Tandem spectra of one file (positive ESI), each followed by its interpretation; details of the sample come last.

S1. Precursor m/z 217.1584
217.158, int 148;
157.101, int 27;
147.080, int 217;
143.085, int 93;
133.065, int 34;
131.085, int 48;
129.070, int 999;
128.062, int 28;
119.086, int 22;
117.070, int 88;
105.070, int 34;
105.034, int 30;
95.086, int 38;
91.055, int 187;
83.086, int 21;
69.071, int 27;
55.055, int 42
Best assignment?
[M+H]+ of C15H20O; a weak lead is alpha-hexylcinnamaldehyde, CCCCCCC(C=O)=Cc1ccccc1 or something close to it. Likely class: Cinnamaldehydes. RT = 2243 s.
Annotated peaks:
- m/z 55.055 C4H7+
- m/z 91.055 C7H7+
- m/z 117.070 C9H9+
- m/z 129.070 C10H9+ (loss of C5H12O)
- m/z 131.085 C10H11+ (loss of C5H10O)
- m/z 143.085 C11H11+ (loss of C4H10O)
- m/z 147.080 C10H11O+ (loss of C5H10)
- m/z 217.158 C15H21O+ precursor
Ranked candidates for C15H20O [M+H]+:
- alpha-hexylcinnamaldehyde, CCCCCCC(C=O)=Cc1ccccc1 (0.46)
- not listed (0.54)

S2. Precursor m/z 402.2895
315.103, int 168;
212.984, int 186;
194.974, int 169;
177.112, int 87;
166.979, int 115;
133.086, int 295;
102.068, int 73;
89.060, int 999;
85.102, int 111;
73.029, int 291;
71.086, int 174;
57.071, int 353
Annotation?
Low-mass fragments fit 89.060 C4H9O2+, 85.102 C6H13+. Often a marker: 89.060 (polyethylene glycol unit); isomers are possible. No formula scored well. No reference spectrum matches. RT = 2227 s

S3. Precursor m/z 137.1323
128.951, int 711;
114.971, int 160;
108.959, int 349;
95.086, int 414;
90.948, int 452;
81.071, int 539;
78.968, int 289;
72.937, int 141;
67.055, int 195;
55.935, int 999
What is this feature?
Ion formula probably C10H17+. RT = 2201 s

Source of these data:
Acquired on: Q Exactive
Study design: Sewage sludge was sampled daily and weekly to follow changes in its chemical fingerprint during the COVID-19 pandemic. Runs include daily samples, weekly samples, iterative inclusion-list runs, blanks, QC and calibration standards.
Method: iterative inclusion list acquisition
Material: sewage sludge
Study: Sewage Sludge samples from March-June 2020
